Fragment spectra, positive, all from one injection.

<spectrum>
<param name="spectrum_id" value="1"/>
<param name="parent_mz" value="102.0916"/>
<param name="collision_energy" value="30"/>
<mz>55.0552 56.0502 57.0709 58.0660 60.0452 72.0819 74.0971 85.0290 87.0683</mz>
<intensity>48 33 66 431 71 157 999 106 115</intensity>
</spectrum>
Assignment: Precursor loses CO to 74.0971, CH2O to 72.0819. Fragments with one fitting formula: 74.0971 C4H12N+. Observed at 7.1 min.

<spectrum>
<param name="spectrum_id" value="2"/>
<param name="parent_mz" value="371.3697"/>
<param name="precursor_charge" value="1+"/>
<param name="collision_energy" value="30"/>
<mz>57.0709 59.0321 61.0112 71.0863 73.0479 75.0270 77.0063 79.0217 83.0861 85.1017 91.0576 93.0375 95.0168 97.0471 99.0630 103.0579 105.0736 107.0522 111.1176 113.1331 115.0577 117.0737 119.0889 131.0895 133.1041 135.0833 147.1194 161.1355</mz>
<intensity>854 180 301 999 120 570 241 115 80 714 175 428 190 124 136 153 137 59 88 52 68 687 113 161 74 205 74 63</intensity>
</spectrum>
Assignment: Fragments with one fitting formula: 113.1331 C8H17+, 111.1176 C8H15+, 85.1017 C6H13+, 83.0861 C6H11+, 71.0863 C5H11+. Observed at 7.2 min.

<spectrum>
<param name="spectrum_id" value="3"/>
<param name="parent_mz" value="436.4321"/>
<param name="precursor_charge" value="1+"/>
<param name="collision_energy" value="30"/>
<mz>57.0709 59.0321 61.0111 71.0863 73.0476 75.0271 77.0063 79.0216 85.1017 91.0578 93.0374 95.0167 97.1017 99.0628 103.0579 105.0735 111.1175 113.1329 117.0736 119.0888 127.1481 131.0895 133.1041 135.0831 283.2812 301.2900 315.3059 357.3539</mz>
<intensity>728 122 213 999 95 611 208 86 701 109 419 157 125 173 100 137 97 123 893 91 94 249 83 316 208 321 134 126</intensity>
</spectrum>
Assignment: Fragments with one fitting formula: 127.1481 C9H19+, 113.1329 C8H17+, 111.1175 C8H15+, 97.1017 C7H13+, 85.1017 C6H13+, 71.0863 C5H11+. Observed at 7.2 min.

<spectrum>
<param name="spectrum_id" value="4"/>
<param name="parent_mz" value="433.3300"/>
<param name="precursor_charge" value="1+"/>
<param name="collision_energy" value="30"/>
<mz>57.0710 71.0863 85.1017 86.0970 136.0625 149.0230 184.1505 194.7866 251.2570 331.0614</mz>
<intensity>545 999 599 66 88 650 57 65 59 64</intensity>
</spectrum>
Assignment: [M+H]+ of C27H44O4; a weak lead is CCCCCCCCCCOC(=O)c1ccccc1C(=O)OCCC(C)CC(C)(C)C or something close to it. A better scan would help confirm this. Observed at 7.2 min.
Peaks:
  57.0710: C4H9+
  71.0863: C5H11+
  85.1017: C6H13+
  149.0230: C8H5O3+

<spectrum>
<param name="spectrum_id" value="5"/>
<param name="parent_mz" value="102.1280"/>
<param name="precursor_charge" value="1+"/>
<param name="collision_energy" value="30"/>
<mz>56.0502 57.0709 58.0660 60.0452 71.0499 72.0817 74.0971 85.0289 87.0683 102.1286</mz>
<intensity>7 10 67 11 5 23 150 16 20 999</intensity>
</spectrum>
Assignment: Precursor loses C2H4 to 74.0971. Fragments with one fitting formula: 74.0971 C4H12N+. Observed at 7.2 min.

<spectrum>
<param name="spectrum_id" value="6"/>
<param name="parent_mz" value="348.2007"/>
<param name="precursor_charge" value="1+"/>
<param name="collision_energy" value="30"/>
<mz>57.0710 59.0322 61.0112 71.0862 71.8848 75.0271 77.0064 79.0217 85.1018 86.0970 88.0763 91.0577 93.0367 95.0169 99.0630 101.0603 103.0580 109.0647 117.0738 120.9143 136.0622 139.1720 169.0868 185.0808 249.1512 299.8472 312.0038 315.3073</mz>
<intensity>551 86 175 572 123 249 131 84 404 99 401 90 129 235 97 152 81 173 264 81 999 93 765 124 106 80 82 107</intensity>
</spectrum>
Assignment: Tentative composition C16H30NO7+. This spectrum alone may not be enough to confirm it. Observed at 7.2 min.
Peaks:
  57.0710: C4H9+
  71.0862: C5H11+
  85.1018: C6H13+
  101.0603: C5H9O2+
  109.0647: C7H9O+
  169.0868: C9H13O3+
  185.0808: C9H13O4+

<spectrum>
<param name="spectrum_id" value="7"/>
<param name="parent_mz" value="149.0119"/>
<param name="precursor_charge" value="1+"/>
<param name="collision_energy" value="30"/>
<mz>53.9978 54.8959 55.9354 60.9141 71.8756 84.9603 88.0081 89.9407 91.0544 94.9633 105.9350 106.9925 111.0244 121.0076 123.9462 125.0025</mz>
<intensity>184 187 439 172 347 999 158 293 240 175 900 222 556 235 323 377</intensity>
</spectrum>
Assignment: Likely inorganic or metal-containing ion. A better scan would help confirm this. Observed at 7.2 min.

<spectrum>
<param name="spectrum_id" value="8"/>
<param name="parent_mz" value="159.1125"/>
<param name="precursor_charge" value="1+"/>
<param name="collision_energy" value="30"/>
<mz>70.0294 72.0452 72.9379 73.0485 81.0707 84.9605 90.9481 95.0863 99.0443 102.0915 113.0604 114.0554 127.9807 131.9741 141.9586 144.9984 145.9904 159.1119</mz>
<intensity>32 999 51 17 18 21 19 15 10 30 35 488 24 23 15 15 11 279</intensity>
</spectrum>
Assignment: [M+H]+ of C7H14N2O2; a weak lead is N,N-dimethylmorpholine-4-carboxamide, CN(C)C(=O)N1CCOCC1 or something close to it. Observed at 7.2 min.
Candidates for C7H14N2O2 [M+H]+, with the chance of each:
  40% N,N-dimethylmorpholine-4-carboxamide, CN(C)C(=O)N1CCOCC1
  60% not listed
Peaks:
  72.0452: C3H6NO+ loss of C4H9NO
  114.0554: C5H8NO2+ loss of C2H7N
  159.1119: C7H15N2O2+ precursor

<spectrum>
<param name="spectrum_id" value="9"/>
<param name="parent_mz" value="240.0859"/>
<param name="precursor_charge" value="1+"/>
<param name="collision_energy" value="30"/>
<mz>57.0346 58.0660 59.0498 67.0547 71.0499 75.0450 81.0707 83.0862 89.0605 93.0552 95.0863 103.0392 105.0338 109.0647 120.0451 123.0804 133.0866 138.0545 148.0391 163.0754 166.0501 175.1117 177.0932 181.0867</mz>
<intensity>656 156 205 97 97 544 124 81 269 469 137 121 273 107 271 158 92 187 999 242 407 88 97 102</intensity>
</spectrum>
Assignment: Ion C11H14NO5+, likely [M+H]+ of C11H13NO5; structure open. Observed at 7.2 min.
Peaks:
  57.0346: C3H5O+
  58.0660: C3H8N+
  59.0498: C3H7O+
  67.0547: C5H7+
  71.0499: C4H7O+
  75.0450: C3H7O2+
  81.0707: C6H9+
  83.0862: C6H11+
  89.0605: C4H9O2+
  93.0552: C3H9O3+
  95.0863: C7H11+
  103.0392: C4H7O3+
  105.0338: C7H5O+
  109.0647: C7H9O+
  120.0451: C7H6NO+
  123.0804: C8H11O+
  138.0545: C7H8NO2+
  148.0391: C8H6NO2+ loss of C3H8O3
  163.0754: C10H11O2+ loss of CH3NO3
  166.0501: C8H8NO3+ loss of C3H6O2
  181.0867: C10H13O3+ loss of CHNO2

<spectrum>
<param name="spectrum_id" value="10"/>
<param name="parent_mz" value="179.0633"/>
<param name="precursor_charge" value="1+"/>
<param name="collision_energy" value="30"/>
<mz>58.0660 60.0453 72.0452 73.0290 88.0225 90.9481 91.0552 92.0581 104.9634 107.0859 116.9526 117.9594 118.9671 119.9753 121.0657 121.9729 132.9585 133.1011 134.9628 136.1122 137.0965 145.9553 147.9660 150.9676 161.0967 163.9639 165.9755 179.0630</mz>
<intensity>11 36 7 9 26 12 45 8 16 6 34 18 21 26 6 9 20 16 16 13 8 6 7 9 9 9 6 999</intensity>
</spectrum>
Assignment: Likely inorganic or metal-containing ion. A better scan would help confirm this. Observed at 7.2 min.

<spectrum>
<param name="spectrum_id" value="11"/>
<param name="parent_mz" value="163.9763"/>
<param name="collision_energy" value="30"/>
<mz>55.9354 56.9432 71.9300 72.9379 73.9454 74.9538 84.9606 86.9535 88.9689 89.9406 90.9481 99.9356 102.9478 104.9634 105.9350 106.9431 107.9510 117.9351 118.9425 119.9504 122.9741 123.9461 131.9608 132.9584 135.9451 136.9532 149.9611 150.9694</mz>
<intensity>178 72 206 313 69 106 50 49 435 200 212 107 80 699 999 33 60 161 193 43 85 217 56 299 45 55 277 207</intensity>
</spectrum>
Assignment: Likely inorganic or metal-containing ion. Observed at 7.2 min.

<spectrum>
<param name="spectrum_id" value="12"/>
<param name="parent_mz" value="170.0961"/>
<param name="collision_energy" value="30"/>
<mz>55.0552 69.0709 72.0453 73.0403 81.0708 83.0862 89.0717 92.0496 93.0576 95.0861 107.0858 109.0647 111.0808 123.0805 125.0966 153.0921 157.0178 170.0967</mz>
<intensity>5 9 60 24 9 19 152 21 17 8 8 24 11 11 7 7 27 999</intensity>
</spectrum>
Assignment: The ion is C12H12N+. Observed at 7.2 min.

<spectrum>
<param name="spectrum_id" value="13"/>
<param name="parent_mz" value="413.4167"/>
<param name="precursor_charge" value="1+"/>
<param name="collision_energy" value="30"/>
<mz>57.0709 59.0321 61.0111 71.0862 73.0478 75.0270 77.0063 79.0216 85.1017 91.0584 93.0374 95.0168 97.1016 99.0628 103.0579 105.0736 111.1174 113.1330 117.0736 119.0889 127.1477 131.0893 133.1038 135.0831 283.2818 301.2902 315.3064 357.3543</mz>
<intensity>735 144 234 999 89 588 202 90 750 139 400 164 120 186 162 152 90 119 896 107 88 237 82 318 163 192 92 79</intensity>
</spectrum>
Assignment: Fragments with one fitting formula: 113.1330 C8H17+, 111.1174 C8H15+, 97.1016 C7H13+, 85.1017 C6H13+, 71.0862 C5H11+. Observed at 7.2 min.

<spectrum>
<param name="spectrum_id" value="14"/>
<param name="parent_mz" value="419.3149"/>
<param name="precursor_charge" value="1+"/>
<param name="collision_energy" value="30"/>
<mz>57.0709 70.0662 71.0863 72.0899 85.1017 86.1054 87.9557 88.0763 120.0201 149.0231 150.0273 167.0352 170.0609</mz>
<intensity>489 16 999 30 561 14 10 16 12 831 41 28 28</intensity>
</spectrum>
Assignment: Fragments with one fitting formula: 85.1017 C6H13+, 71.0863 C5H11+. Observed at 7.2 min.

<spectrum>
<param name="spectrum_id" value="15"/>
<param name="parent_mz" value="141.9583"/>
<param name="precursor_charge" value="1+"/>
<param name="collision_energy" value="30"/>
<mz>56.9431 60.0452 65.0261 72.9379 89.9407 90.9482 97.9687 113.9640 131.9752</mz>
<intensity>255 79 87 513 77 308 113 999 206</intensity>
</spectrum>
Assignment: Likely inorganic or metal-containing ion. Observed at 7.2 min.

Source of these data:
Source: Homo sapiens
MS platform: Agilent 6545 QTOF
Genotype: control (empty vector)
Material: breast cancer cells
Extract: 80% methanol
Strain: MDA-MB-231
Sample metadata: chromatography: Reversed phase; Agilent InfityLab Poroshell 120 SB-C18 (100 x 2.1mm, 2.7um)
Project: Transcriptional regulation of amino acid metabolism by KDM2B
